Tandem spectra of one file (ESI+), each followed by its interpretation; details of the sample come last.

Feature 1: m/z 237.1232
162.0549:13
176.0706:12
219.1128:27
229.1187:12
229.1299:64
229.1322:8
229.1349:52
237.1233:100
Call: Tentative composition C12H17N2O3+. Energy setting: 30.

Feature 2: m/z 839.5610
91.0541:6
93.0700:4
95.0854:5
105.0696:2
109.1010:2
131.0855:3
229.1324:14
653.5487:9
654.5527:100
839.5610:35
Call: Low-mass fragments fit 95.0854 C7H11+, 91.0541 C7H7+. Energy setting: 30.

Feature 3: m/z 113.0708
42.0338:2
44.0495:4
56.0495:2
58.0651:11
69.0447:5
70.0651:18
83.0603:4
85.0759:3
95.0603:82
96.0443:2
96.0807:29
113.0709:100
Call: Tentative composition C5H9N2O+. The call may need more than this one scan. Energy setting: 30.
Peak assignments: m/z 44.0495 C2H6N+ (loss of C3H3NO); m/z 58.0651 C3H8N+ (loss of C2HNO); m/z 69.0447 C3H5N2+ (loss of C2H4O); m/z 70.0651 C4H8N+ (loss of HNCO); m/z 83.0603 C4H7N2+ (loss of CH2O); m/z 95.0603 C5H7N2+ (loss of H2O); m/z 113.0709 C5H9N2O+ (precursor)

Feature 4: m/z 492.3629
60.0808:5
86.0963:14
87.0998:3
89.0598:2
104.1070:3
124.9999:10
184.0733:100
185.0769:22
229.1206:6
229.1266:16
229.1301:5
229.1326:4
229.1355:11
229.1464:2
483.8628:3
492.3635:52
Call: Tentative composition C25H52N2O5P+. What was isolated is the M+1 isotope of that ion. Energy setting: 30.

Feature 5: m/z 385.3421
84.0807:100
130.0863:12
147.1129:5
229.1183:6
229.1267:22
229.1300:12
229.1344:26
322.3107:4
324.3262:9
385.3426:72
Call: Ion C22H45N2O3+, likely [M+H]+ of C22H44N2O3; structure open. Energy setting: 30.
Peak assignments: m/z 84.0807 C5H10N+; m/z 130.0863 C6H12NO2+; m/z 147.1129 C6H15N2O2+; m/z 322.3107 C21H40NO+ (loss of CH5NO2); m/z 324.3262 C21H42NO+ (loss of CH3NO2); m/z 385.3426 C22H45N2O3+ (precursor)
Ranked candidates for C22H44N2O3 [M+H]+: 2-amino-6-(hexadecanoylamino)hexanoic acid, CCCCCCCCCCCCCCCC(=O)NCCCCC(N)C(=O)O, p=0.18; Lys-C16:0, CCCCCCCCCCCCCCCC(=O)NC(CCCCN)C(=O)O, p=0.12; other, p=0.70

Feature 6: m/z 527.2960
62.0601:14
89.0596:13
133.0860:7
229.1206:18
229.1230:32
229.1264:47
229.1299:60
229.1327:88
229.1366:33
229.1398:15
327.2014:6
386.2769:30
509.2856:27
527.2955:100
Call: Tentative composition C27H45NO7P+. What was isolated is the M+1 isotope of that ion. Energy setting: 30.

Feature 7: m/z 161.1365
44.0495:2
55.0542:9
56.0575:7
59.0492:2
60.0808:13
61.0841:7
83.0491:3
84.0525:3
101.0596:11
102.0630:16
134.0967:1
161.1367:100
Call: Mass differences fit C3H9N to 102.0630. Energy setting: 30.

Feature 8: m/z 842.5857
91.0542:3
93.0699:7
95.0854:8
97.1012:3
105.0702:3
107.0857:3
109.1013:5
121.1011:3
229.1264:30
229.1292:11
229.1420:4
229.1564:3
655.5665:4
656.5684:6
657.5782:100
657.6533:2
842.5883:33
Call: Tentative composition C46H85NO10P+. Energy setting: 30.

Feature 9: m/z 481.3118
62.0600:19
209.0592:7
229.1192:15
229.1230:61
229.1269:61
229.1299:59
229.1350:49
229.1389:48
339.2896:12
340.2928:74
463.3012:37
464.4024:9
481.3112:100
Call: Ion formula C23H47NO7P+; adduct and structure open. What was isolated is the M+1 isotope of that ion. Energy setting: 30.

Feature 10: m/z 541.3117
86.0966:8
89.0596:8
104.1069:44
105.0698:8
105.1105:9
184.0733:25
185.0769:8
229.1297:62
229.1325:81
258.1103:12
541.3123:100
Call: Ion formula C28H47NO7P+; adduct and structure open. What was isolated is the M+1 isotope of that ion. Energy setting: 30.

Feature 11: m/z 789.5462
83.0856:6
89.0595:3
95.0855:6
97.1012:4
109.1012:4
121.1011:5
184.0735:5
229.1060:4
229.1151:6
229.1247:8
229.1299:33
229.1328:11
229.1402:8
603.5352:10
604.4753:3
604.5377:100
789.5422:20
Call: Ion formula C42H79NO10P+; adduct and structure open. What was isolated is the M+1 isotope of that ion. Energy setting: 30.

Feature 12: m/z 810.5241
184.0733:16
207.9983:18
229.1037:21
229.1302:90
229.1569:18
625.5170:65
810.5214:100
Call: Tentative composition C42H78NNaO10P+. Likely class: Glycerophospholipids. Energy setting: 30.
Peak assignments: m/z 207.9983 C3H8NNaO6P+; m/z 229.1037 C9H18NaO5+; m/z 229.1569 C14H22NaO+; m/z 810.5214 C42H78NNaO10P+ (precursor)

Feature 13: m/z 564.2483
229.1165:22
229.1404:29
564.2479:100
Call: Tentative composition C27H44KNO7P+. This ion alone may not settle the call. Energy setting: 30.

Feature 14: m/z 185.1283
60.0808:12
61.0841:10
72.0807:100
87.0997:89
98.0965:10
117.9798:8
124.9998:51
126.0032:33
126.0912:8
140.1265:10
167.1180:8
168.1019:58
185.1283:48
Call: Ion formula C9H17N2O2+; adduct and structure open. Energy setting: 30.

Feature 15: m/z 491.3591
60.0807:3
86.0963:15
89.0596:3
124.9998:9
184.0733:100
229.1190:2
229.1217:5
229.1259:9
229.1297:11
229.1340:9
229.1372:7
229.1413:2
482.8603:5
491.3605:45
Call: Ion C25H52N2O5P+, likely [M+H]+ of C25H51N2O5P; structure open. Energy setting: 30.
Peak assignments: m/z 86.0963 C5H12N+; m/z 124.9998 C2H6O4P+; m/z 184.0733 C5H15NO4P+; m/z 491.3605 C25H52N2O5P+ (precursor)
